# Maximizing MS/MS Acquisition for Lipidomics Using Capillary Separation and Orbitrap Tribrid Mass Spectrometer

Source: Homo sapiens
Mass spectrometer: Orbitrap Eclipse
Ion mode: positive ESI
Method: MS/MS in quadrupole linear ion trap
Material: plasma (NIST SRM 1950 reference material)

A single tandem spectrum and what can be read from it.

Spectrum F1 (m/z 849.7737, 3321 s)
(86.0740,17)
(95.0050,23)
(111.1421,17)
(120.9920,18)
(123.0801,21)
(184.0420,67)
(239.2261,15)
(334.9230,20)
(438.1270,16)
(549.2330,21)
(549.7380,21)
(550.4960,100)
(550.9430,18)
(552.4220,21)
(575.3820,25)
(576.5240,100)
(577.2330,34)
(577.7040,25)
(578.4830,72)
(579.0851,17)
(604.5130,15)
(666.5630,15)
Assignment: Ion formula probably C53H102NO6+. The selected precursor is its M+1 isotope peak.
